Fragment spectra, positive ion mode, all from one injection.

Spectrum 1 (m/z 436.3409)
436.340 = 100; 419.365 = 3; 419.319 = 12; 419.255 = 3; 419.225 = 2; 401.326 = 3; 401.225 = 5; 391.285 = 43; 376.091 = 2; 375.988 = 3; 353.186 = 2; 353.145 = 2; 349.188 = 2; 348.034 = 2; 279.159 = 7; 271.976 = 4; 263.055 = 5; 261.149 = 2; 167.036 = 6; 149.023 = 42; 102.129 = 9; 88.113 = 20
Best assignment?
Mass differences fit NH3 to 419.319, C2H7N to 391.285. Low-mass fragments fit 102.129 C6H16N+. Eluted at 15.2 min.

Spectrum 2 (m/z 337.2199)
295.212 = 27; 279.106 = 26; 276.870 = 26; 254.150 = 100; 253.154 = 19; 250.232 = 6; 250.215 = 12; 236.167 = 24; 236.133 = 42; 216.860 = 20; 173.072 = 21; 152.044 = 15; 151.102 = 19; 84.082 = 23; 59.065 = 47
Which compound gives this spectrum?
Mass differences fit C2H2O to 295.212. Low-mass fragments fit 84.082 C5H10N+. Often a marker: 84.082 (lysine or pipecolate immonium); isomers are possible. Eluted at 17.9 min.

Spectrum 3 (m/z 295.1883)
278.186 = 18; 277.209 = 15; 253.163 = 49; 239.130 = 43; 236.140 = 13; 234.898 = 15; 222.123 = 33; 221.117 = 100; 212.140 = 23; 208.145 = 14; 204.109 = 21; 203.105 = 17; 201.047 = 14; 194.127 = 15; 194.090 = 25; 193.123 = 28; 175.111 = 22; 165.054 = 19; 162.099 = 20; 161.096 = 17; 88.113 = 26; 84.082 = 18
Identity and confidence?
Low-mass fragments fit 88.113 C5H14N+. Eluted at 15.3 min.

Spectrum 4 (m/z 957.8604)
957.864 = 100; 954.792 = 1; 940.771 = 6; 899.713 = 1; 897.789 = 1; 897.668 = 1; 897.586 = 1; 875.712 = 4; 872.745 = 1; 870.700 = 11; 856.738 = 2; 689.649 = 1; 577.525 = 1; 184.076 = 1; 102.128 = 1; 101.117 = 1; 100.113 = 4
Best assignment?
Low-mass fragments fit 102.128 C6H16N+, 100.113 C6H14N+. Eluted at 16.3 min.

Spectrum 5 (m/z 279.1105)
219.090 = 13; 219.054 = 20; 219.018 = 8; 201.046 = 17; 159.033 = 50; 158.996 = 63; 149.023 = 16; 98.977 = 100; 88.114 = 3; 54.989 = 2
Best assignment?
Reads as metal adduct ion. Eluted at 18.5 min.

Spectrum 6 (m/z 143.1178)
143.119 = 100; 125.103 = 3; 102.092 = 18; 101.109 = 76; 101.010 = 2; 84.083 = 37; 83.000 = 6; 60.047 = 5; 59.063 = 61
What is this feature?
Likely formula C7H14N2O ([M+H]+, ion C7H15N2O+). Eluted at 18.5 min.

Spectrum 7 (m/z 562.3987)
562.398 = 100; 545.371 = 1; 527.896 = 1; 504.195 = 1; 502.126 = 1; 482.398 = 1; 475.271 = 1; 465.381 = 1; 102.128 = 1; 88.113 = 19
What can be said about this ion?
Low-mass fragments fit 102.128 C6H16N+, 88.113 C5H14N+. Eluted at 13.9 min.

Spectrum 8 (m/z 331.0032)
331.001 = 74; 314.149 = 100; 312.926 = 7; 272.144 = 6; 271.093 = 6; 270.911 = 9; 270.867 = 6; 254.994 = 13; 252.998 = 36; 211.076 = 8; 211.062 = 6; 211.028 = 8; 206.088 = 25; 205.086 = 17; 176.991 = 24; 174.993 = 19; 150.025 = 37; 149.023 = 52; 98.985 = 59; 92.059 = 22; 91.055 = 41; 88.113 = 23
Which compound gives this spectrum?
Low-mass fragments fit 91.055 C7H7+, 88.113 C5H14N+. Often a marker: 91.055 (benzyl or tropylium); isomers are possible. Eluted at 18.4 min.

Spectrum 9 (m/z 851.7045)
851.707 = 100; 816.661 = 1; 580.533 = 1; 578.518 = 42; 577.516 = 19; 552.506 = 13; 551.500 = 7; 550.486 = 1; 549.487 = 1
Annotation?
Ion formula probably C53H96NaO6+. Another ion of the same compound would help confirm this. Eluted at 16.4 min.

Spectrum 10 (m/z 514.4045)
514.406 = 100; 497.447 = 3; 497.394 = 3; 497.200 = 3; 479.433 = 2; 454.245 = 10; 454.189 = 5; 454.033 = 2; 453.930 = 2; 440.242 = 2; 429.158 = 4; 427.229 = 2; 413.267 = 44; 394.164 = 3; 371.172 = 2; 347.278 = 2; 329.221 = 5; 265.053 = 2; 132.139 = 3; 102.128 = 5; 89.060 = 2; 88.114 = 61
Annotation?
Low-mass fragments fit 132.139 C7H18NO+, 102.128 C6H16N+. Eluted at 17.7 min.

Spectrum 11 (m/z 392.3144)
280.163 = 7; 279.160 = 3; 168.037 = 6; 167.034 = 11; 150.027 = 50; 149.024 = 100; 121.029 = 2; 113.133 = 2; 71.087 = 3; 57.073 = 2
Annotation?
Ion formula probably C24H42NO3+. The call may need more than this one scan. Eluted at 13.9 min.
Fragment ions: m/z 149.024 C8H5O3+

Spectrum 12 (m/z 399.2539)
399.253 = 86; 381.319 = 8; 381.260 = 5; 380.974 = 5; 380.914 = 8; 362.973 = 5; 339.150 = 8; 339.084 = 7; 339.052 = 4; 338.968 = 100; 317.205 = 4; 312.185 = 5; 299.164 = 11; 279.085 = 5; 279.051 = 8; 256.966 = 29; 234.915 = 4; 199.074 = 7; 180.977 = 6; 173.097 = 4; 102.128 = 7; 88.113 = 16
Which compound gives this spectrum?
Low-mass fragments fit 102.128 C6H16N+, 88.113 C5H14N+. Eluted at 16.4 min.

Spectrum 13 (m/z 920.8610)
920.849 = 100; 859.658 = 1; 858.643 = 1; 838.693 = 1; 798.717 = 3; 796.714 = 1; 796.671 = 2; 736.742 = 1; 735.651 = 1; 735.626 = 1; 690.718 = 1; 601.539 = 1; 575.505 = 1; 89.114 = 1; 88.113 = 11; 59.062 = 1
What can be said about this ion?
Ion formula probably C58H114NO6+. Eluted at 18.2 min.
Fragment ions: m/z 601.539 C36H73O6+ | m/z 690.718 C46H92NO2+ | m/z 735.651 C46H87O6+ (C12H27N lost)

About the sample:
Species: Mus musculus
Enos background: +/+
Genotype: db/db
Material: sciatic nerve
Health: diabetic
Project: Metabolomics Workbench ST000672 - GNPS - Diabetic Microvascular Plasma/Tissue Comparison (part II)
Tags: Metabolomics Workbench, ST000672, MS analysis
